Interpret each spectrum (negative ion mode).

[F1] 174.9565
strong (>30%): 78.9590 [O3P- metaphosphate] 156.9460 [CH3O5P2- (H2O lost)]
medium (5-30%): 174.9567 [CH5O6P2- precursor]
Call: [M-H]- of CH6O6P2, probably Medronic acid, O=P(O)(O)CP(=O)(O)O. Confidence 0.81. tR 19.6 min. Energy setting: 40.
Possible structures for CH6O6P2 [M-H]- (probability): Medronic acid, O=P(O)(O)CP(=O)(O)O, p=0.81; none of these, p=0.19

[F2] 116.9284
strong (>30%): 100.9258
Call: Likely inorganic or metal-containing ion. This scan alone may not settle the call. Confidence 0.78. tR 19.6 min. Energy setting: 40.

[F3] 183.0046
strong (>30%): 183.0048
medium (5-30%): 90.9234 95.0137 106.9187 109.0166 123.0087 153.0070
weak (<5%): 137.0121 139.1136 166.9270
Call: Likely formula C6H4N2O5 ([M-H]-, ion C6H3N2O5-). The spectrum may be mixed. tR 19.6 min. Energy setting: 40.

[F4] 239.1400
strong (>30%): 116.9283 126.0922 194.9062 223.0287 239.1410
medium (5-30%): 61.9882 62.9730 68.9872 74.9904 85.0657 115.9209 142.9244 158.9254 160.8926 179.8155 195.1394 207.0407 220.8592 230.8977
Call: Formula: undetermined. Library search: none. The spectrum may be mixed. tR 19.6 min. Energy setting: 40.

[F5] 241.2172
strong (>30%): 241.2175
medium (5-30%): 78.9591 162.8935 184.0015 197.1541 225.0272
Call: Likely formula C15H30O2 ([M-H]-, ion C15H29O2-). The spectrum may be mixed. tR 19.6 min. Energy setting: 40.

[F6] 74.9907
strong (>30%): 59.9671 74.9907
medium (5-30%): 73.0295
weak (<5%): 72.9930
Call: Likely formula C2H4OS ([M-H]-, ion C2H3OS-). Confidence 0.88. The spectrum may be mixed. tR 19.6 min. Energy setting: 40.
Possible structures for C2H4OS [M-H]- (probability): Thioacetic acid, CC(=O)S, p=0.55; none of these, p=0.45

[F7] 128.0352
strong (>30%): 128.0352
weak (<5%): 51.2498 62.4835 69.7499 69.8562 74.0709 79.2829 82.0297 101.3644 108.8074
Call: The ion is C5H6NO3-. This scan alone may not settle the call. tR 19.6 min. Energy setting: 40.

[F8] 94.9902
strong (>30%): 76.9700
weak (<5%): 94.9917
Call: Ion formula probably CH4O3P-. Some main peaks are unassigned, so the spectrum may be mixed. The spectrum may be mixed. tR 19.6 min. Energy setting: 40.

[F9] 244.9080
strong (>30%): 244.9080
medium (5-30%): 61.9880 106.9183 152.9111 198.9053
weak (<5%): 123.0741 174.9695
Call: Likely inorganic or metal-containing ion. Confidence 0.80. tR 19.6 min. Energy setting: 40.

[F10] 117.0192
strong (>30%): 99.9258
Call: The ion is C4H5O4-. The spectrum may be mixed. tR 19.6 min. Energy setting: 40.

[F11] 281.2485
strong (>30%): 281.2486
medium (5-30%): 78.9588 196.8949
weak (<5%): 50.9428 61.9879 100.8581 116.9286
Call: Ion formula probably C18H33O2-. tR 19.6 min. Energy setting: 40.

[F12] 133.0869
strong (>30%): 71.0136 [C3H3O2- (C3H10O lost)] 73.0293 [C3H5O2- (C3H8O lost)] 115.0034
medium (5-30%): 69.0342 [C4H5O- (C2H8O2 lost)] 114.0447
Call: The ion is C6H13O3-. Confidence 0.99. tR 19.6 min. Energy setting: 40.

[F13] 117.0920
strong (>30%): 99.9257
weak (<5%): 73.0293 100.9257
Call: Ion formula probably C6H13O2-. The spectrum may be mixed. tR 19.6 min. Energy setting: 40.

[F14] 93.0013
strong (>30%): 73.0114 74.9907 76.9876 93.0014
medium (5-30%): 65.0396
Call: Ion formula probably C2H5O2S-. Another ion of the same compound would help confirm this. The spectrum may be mixed. tR 19.7 min. Energy setting: 40.

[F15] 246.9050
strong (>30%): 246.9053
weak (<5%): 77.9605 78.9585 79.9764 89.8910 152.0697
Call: Likely inorganic or metal-containing ion. Confidence 0.65. tR 19.7 min. Energy setting: 40.

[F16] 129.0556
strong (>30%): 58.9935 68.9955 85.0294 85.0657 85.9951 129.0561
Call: The ion is C6H9O3-. The spectrum may be mixed. tR 19.7 min. Energy setting: 40.

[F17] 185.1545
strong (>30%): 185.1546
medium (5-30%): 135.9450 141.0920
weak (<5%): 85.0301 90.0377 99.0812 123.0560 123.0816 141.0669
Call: Likely formula C11H22O2 ([M-H]-, ion C11H21O2-). tR 19.7 min. Energy setting: 40.

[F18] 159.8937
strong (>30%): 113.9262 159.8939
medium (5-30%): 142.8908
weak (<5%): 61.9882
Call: Likely inorganic or metal-containing ion. Confidence 0.80. tR 19.7 min. Energy setting: 40.

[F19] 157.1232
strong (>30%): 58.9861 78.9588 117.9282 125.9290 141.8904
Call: Ion formula probably C9H17O2-. Some main peaks are unassigned, so the spectrum may be mixed. tR 19.7 min. Energy setting: 40.

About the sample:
Mass spectrometer: Thermo Q Exactive HF-X Orbitrap
Method: data-dependent MS/MS, negative mode
Run type: pooled QC
Sample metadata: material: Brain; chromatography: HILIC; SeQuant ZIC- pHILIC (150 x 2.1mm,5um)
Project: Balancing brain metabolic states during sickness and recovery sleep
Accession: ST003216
